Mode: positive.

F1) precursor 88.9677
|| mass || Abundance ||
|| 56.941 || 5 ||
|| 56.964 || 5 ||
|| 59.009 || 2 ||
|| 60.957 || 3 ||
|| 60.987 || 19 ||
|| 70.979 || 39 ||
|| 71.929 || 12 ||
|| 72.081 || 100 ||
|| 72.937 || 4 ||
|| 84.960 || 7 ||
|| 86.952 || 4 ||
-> Reads as inorganic or metal-containing ion. Confidence 0.80. Retention time: 62 s.

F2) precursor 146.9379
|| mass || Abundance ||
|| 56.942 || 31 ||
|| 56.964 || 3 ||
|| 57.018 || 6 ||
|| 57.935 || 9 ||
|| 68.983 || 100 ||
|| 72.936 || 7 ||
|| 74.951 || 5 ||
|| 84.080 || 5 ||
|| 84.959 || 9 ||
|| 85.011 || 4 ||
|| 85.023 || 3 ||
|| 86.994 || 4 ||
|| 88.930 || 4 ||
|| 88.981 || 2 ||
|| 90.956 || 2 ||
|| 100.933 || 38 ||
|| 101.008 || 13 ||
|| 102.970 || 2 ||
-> Reads as inorganic or metal-containing ion. Confidence 0.80. Retention time: 63 s.

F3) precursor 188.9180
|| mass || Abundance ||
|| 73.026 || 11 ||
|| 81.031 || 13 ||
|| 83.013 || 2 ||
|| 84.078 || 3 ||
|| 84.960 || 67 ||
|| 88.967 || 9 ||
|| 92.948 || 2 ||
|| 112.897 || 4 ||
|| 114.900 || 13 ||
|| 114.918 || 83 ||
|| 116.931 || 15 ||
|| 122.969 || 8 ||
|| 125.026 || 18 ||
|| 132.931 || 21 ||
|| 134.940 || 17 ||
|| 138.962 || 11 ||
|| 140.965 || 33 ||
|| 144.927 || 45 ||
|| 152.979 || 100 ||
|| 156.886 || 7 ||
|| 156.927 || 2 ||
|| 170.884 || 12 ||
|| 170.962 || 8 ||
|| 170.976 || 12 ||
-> Losses from the precursor: CO2 to 144.927, C2H2O3 to 114.918. No formula scored well. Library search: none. Retention time: 63 s.

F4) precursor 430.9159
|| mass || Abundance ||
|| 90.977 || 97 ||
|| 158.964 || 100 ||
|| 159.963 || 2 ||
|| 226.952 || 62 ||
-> Probably not a sample metabolite as such: salt cluster ion, C6H6O12Na7+. Confidence 0.84. Retention time: 67 s.

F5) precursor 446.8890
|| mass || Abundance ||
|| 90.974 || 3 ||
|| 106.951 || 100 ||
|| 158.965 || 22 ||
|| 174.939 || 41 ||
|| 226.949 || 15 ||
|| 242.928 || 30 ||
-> Reads as inorganic or metal-containing ion. Confidence 0.80. Retention time: 67 s.

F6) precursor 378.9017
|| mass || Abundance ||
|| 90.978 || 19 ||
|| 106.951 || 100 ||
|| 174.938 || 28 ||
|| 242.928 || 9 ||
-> Reads as inorganic or metal-containing ion. Confidence 0.80. Retention time: 67 s.

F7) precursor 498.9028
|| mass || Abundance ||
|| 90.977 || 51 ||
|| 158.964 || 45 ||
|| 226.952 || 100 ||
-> Probably not a sample metabolite as such: salt cluster ion, C7H3O10F6Na6+. Confidence 0.96. Retention time: 67 s.

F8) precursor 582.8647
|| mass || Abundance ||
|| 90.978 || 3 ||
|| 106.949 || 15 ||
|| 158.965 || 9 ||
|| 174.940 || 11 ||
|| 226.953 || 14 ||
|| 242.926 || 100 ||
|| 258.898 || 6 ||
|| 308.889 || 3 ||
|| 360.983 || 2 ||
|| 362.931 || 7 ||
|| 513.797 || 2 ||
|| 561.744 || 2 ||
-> Reads as inorganic or metal-containing ion. Confidence 0.80. Retention time: 69 s.

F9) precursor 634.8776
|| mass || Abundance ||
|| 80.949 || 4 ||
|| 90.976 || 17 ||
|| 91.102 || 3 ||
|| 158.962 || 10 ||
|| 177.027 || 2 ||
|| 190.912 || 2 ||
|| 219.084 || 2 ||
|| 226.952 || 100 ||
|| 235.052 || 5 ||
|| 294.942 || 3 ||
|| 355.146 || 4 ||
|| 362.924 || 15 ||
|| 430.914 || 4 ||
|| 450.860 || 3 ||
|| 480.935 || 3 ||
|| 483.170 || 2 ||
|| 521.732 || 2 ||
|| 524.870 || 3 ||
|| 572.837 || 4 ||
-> Reads as inorganic or metal-containing ion. Confidence 0.80. Retention time: 70 s.

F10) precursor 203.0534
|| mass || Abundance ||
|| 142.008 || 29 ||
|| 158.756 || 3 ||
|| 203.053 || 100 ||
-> Reads as inorganic or metal-containing ion. A better scan would help confirm this. Confidence 0.73. Retention time: 70 s.

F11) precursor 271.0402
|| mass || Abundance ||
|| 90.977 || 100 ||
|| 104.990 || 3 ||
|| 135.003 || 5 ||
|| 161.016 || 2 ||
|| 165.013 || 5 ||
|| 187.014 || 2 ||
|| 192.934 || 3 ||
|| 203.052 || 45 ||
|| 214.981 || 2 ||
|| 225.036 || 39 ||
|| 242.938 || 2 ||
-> Losses from the precursor: CH2O2 to 225.036, C6H12O6 to 90.977. No formula scored well. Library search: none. Retention time: 71 s.

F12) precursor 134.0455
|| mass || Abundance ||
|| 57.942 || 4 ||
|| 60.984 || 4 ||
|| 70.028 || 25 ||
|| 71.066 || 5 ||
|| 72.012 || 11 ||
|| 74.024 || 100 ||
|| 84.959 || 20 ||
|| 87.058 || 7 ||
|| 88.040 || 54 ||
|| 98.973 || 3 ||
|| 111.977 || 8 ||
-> Losses from the precursor: CH2O2 to 88.040, C2H4O2 to 74.024. Ranked ion formulas (unconfirmed): C4H8NO4+ (50% of fragment height). Top candidate: [M+H]+ of C4H7NO4. Assuming C4H8NO4+: peaks explained: 88.040 C3H6NO2+, 74.024 C2H4NO2+, 70.028 C3H4NO+. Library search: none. Retention time: 72 s.

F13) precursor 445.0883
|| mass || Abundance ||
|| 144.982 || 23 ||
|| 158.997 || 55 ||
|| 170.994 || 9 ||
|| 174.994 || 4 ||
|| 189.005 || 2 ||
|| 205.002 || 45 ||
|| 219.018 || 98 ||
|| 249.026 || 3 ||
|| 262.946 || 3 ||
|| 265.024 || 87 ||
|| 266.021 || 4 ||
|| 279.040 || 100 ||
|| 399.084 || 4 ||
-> Losses from the precursor: C6H12O6 to 265.024. No formula scored well. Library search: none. Retention time: 73 s.

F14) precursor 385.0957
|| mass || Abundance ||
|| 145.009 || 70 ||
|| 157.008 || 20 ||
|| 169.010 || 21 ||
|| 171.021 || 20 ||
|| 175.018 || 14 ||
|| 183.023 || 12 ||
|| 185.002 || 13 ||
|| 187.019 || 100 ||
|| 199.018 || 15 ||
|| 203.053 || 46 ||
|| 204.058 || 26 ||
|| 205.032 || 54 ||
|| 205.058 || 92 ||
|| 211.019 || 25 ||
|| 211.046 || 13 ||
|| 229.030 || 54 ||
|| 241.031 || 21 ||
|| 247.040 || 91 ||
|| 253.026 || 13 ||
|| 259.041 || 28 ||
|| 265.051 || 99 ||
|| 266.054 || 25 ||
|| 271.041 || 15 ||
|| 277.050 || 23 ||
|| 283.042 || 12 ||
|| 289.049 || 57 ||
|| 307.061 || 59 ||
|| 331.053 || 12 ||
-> Losses from the precursor: C6H12O6 to 205.032. No formula scored well. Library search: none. Retention time: 73 s.

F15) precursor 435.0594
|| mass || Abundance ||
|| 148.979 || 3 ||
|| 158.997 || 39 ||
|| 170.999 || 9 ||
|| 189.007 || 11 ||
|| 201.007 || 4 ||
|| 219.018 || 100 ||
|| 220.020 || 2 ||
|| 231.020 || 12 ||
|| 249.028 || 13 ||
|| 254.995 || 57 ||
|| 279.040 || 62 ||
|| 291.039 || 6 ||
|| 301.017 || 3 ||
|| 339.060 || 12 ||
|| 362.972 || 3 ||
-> Reads as metal adduct ion. Confidence 0.52. Retention time: 74 s.

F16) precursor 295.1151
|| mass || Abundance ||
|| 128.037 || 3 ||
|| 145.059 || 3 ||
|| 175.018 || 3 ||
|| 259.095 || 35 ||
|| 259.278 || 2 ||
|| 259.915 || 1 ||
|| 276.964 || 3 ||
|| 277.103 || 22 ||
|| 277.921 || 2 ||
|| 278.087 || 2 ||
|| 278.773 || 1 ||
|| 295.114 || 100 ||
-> The ion is C10H19N2O8+. A better scan would help confirm this. Retention time: 75 s.

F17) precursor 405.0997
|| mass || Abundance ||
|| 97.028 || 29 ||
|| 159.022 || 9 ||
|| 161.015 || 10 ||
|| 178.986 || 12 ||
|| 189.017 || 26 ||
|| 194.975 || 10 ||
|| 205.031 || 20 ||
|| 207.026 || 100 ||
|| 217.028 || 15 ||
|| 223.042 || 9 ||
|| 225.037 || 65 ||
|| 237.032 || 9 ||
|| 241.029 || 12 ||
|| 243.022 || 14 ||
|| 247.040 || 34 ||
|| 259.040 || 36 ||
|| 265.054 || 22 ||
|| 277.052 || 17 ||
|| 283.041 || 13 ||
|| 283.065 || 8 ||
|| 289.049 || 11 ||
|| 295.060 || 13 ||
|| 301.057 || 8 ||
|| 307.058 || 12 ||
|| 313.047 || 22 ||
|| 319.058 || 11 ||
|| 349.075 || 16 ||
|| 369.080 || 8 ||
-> Losses from the precursor: C6H10O4 to 259.040, C6H12O6 to 225.037. Ranked ion formulas (unconfirmed): C12H25N2O9S2+ (100% of fragment height). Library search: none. Retention time: 77 s.

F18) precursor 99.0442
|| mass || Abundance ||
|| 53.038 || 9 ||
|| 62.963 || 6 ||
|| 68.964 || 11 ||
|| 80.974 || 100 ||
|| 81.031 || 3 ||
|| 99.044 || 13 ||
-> Best ion formula, uncertain: C5H7O2+. Retention time: 77 s.

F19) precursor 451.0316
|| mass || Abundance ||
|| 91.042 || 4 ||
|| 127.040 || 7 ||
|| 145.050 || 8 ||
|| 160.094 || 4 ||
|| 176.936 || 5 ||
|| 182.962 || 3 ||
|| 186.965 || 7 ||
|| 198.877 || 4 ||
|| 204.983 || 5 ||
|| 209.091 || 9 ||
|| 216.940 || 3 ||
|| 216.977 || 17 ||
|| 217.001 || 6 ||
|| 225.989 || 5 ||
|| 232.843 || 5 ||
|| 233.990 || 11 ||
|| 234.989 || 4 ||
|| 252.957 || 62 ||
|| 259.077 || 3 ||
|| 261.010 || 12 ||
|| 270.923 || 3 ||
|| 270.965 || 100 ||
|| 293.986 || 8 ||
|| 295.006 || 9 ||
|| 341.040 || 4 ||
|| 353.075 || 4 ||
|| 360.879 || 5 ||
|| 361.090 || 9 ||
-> Reads as inorganic or metal-containing ion. Confidence 0.80. Retention time: 79 s.

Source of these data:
Instrument: 6545 Q-TOF LC/MS
Study design: Bronchoalveolar lavage fluid from mice with or without induced acute respiratory distress syndrome was analysed by untargeted metabolomics. ARDS mice were treated with engineered extracellular vesicles carrying IL-10 or IL-4, and compared with sham-treated and LPS-only mice and with healthy controls.
This injection: run type: blank
Study: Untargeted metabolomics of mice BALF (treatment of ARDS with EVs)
